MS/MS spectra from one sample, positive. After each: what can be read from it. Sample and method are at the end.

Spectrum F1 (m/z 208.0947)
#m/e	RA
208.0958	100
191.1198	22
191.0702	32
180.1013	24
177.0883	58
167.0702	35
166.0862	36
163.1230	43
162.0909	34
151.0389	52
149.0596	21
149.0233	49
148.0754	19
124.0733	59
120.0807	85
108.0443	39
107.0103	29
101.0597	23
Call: Best ion formula, uncertain: C11H14NO3+. Elutes at 196 s.
Assigned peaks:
- 101.0597 = C5H9O2+ (loss of C6H5NO)
- 108.0443 = C6H6NO+ (loss of C5H8O2)
- 120.0807 = C8H10N+ (loss of C3H4O3)
- 148.0754 = C9H10NO+ (loss of C2H4O2)
- 149.0233 = C8H5O3+ (loss of C3H9N)
- 149.0596 = C9H9O2+ (loss of C2H5NO)
- 151.0389 = C8H7O3+ (loss of C3H7N)
- 162.0909 = C10H12NO+ (loss of CH2O2)
- 166.0862 = C9H12NO2+ (loss of C2H2O)
- 167.0702 = C9H11O3+ (loss of C2H3N)
- 180.1013 = C10H14NO2+ (loss of CO)
- 191.0702 = C11H11O3+ (loss of NH3)
- 208.0958 = precursor

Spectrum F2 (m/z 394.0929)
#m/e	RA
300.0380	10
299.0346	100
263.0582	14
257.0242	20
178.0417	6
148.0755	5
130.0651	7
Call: Likely formula C15H18Cl2N2O5 ([M+NH4]+, ion C15H22Cl2N3O5+). Elutes at 196 s.
Structure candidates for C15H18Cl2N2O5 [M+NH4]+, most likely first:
- CC(=O)Nc1ccc(C(O)C(COC(C)=O)NC(=O)C(Cl)Cl)cc1 (in silico): 0.20
- not listed: 0.80
Assigned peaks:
- 130.0651 = C9H8N+
- 148.0755 = C9H10NO+
- 178.0417 = C10H9ClN+
- 257.0242 = C11H11Cl2N2O+ (loss of C4H11NO4)
- 263.0582 = C13H12ClN2O2+ (loss of C2H10ClNO3)
- 299.0346 = C13H13Cl2N2O2+ (loss of C2H9NO3)

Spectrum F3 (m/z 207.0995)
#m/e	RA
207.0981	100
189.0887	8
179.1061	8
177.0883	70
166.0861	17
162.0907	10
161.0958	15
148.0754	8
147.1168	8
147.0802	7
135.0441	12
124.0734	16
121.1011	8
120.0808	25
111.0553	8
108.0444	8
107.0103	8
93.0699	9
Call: Mass differences fit H2O to 189.0887, CH2O to 177.0883. Fragments with one fitting formula: 121.1011 C9H13+, 93.0699 C7H9+. Elutes at 197 s.

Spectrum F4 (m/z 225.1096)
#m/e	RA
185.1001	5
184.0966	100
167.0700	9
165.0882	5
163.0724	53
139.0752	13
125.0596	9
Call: Best ion formula, uncertain: C10H18NaO4+. This ion alone may not settle the call. Some main peaks are unassigned, so the spectrum may be mixed. Elutes at 198 s.

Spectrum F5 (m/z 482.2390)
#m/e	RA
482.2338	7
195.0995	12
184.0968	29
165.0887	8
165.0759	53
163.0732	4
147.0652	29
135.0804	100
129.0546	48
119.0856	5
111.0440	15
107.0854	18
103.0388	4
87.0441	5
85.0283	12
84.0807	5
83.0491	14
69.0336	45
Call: Best ion formula, uncertain: C24H36NO9+. This spectrum alone may not be enough to confirm it. Elutes at 200 s.
Assigned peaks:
- 69.0336 = C4H5O+
- 83.0491 = C5H7O+
- 85.0283 = C4H5O2+
- 87.0441 = C4H7O2+
- 103.0388 = C4H7O3+
- 107.0854 = C8H11+
- 111.0440 = C6H7O2+
- 119.0856 = C9H11+
- 129.0546 = C6H9O3+
- 135.0804 = C9H11O+
- 147.0652 = C6H11O4+
- 165.0759 = C6H13O5+
- 184.0968 = C9H14NO3+
- 482.2338 = precursor

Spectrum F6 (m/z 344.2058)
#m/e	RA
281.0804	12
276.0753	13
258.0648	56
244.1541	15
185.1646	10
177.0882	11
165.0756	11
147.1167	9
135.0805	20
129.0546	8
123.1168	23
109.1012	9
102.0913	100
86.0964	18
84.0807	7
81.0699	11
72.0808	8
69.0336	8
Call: Best ion formula, uncertain: C17H30NO6+. Elutes at 200 s.
Assigned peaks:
- 69.0336 = C4H5O+
- 81.0699 = C6H9+
- 109.1012 = C8H13+
- 123.1168 = C9H15+
- 129.0546 = C6H9O3+
- 135.0805 = C9H11O+
- 147.1167 = C11H15+ (loss of C6H15NO6)
- 165.0756 = C6H13O5+ (loss of C11H17NO)
- 244.1541 = C12H22NO4+ (loss of C5H8O2)

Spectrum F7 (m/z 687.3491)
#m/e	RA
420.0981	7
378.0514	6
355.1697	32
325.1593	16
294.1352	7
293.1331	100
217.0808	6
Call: Likely formula C12H24N6O5 ([2M+Na]+, ion C24H48N12NaO10+). This ion alone may not settle the call. Elutes at 200 s.

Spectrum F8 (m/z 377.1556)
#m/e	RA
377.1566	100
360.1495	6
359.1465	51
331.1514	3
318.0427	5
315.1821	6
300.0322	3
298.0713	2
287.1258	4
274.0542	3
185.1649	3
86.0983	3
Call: Likely formula C18H26O7 ([M+Na]+, ion C18H26NaO7+). Elutes at 201 s.
Assigned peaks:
- 287.1258 = C15H20NaO4+ (loss of C3H6O3)
- 331.1514 = C17H24NaO5+ (loss of CH2O2)
- 359.1465 = C18H24NaO6+ (loss of H2O)
- 377.1566 = precursor

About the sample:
Sample origin: Alternaria
MS platform: Q Exactive
Material: fungal culture extract
Extract: ethyl acetate
Method: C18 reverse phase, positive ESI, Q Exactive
Time: 3 weeks
Title: Chemical and Genetic Fungal Diversity
